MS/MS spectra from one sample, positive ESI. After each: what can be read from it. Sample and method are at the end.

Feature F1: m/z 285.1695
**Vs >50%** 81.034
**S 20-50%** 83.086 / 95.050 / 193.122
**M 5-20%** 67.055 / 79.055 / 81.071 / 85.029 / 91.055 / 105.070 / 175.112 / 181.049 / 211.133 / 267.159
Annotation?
C15H25O5+; most likely C15H24O5 as [M+H]+. No structure assigned. Likely class: Fatty Acyls. Confidence 0.72. Collision energy 27.5.
Ranked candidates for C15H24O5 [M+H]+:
O=C(CCCCCCCc1ccco1)OCC(O)CO (in silico) 0.11
CCC=CCC1C(=O)CCC1CC(=O)OCC(O)CO 0.10
something else 0.79
Peaks:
267.159: C15H23O4+ loss of H2O
211.133: C12H19O3+ loss of C3H6O2
193.122: C12H17O2+ loss of C3H8O3
175.112: C12H15O+
105.070: C8H9+
95.050: C6H7O+
91.055: C7H7+
85.029: C4H5O2+
83.086: C6H11+
81.071: C6H9+
81.034: C5H5O+
79.055: C6H7+
67.055: C5H7+

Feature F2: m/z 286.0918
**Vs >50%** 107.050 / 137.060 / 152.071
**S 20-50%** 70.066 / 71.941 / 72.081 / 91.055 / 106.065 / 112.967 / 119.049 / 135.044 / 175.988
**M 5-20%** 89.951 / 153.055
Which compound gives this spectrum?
Tentative composition C12H16NO7+. Confidence 0.87. Collision energy 27.5.
Peaks:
153.055: C8H9O3+
152.071: C8H10NO2+
137.060: C8H9O2+
135.044: C8H7O2+
119.049: C8H7O+
107.050: C7H7O+
106.065: C7H8N+
91.055: C7H7+
72.081: C4H10N+
70.066: C4H8N+

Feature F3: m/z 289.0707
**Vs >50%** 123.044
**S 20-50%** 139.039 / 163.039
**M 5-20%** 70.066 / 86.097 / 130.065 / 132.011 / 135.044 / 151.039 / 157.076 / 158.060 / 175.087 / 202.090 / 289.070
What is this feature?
C15H13O6+; most likely C15H12O6 as [M+H]+. No structure assigned. Confidence 0.78. Collision energy 27.5.
Ranked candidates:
O=C1c2cc(O)cc(O)c2OCC1c1ccc(O)c(O)c1 as [M+H]+ 0.07
Epigallocatechin, Oc1cc(O)c2c(c1)OC(c1cc(O)c(O)c(O)c1)C(O)C2 as [M+H-H2O]+ 0.05
2-(2,4-dihydroxyphenyl)-5,7-dihydroxy-4H-chromen-3-one, O=C1Cc2c(O)cc(O)cc2OC1c1ccc(O)cc1O as [M+H]+ 0.05
something else 0.83
Peaks:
289.070: C15H13O6+ precursor
163.039: C9H7O3+
151.039: C8H7O3+
139.039: C7H7O3+
135.044: C8H7O2+
123.044: C7H7O2+

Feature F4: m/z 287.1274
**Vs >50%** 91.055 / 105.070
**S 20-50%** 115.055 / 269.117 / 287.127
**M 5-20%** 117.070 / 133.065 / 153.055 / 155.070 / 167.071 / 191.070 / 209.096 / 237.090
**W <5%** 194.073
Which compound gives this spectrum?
[M+H]+ of C17H18O4; a weak lead is 1-(2-hydroxy-4,6-dimethoxyphenyl)-3-phenylpropan-1-one, COc1cc(O)c(C(=O)CCc2ccccc2)c(OC)c1 or something close to it. Confidence 0.52. Collision energy 27.5.
Ranked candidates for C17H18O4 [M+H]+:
1-(2-hydroxy-4,6-dimethoxyphenyl)-3-phenylpropan-1-one, COc1cc(O)c(C(=O)CCc2ccccc2)c(OC)c1 0.41
something else 0.59
Peaks:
287.127: C17H19O4+ precursor
269.117: C17H17O3+ loss of H2O
209.096: C15H13O+ loss of C2H6O3
191.070: C11H11O3+ loss of C6H8O
167.071: C9H11O3+
155.070: C8H11O3+
153.055: C8H9O3+
133.065: C9H9O+
117.070: C9H9+
115.055: C9H7+
105.070: C8H9+
91.055: C7H7+

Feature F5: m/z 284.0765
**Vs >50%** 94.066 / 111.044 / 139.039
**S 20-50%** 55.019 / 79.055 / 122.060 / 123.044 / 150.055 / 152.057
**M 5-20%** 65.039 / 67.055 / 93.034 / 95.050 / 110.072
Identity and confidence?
Tentative composition C12H14NO7+. Confidence 0.77. Collision energy 27.5.
Peaks:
150.055: C8H8NO2+
139.039: C7H7O3+
123.044: C7H7O2+
122.060: C7H8NO+
111.044: C6H7O2+
95.050: C6H7O+
94.066: C6H8N+
93.034: C6H5O+
79.055: C6H7+
67.055: C5H7+
65.039: C5H5+
55.019: C3H3O+

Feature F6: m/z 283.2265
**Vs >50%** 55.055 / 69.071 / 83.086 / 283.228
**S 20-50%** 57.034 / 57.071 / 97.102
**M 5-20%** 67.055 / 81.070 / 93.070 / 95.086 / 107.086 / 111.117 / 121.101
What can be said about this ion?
Tentatively the lipid MG 14:1 (C17H32O4, [M+H-H2O]+). Confidence 0.54. Collision energy 27.5.
Peaks:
283.228: C17H31O3+ precursor
121.101: C9H13+
111.117: C8H15+
107.086: C8H11+
97.102: C7H13+
95.086: C7H11+
93.070: C7H9+
83.086: C6H11+
81.070: C6H9+
69.071: C5H9+
67.055: C5H7+
57.071: C4H9+
57.034: C3H5O+
55.055: C4H7+

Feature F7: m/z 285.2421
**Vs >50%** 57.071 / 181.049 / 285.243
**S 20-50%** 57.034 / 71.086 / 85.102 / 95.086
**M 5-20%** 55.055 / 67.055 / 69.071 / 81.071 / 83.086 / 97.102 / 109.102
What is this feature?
Tentatively the lipid MG 14:0 (C17H34O4, [M+H-H2O]+). Confidence 0.64. Collision energy 27.5.
Peaks:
285.243: C17H33O3+ precursor
109.102: C8H13+
97.102: C7H13+
95.086: C7H11+
85.102: C6H13+
83.086: C6H11+
81.071: C6H9+
71.086: C5H11+
69.071: C5H9+
67.055: C5H7+
57.071: C4H9+
57.034: C3H5O+
55.055: C4H7+

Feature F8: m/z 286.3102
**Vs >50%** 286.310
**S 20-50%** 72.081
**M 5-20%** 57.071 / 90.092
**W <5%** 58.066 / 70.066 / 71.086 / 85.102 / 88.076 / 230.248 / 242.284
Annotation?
C18H40NO+; most likely C18H40NO as [M]+. No structure assigned. Confidence 0.83. Collision energy 27.5.
Ranked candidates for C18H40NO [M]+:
2-hydroxyethyl-dimethyl-tetradecylazanium, CCCCCCCCCCCCCC[N+](C)(C)CCO 0.48
something else 0.52
Peaks:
286.310: C18H40NO+ precursor
242.284: C16H36N+ loss of C2H4O
230.248: C14H32NO+ loss of C4H8
90.092: C4H12NO+
88.076: C4H10NO+
85.102: C6H13+
72.081: C4H10N+
71.086: C5H11+
70.066: C4H8N+
58.066: C3H8N+
57.071: C4H9+

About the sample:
Source given for the study: Portulaca oleracea
Acquired on: Q Exactive
Data set: Reference metabolome of Portulaca oleracea, several tissues, redundant spectra removed
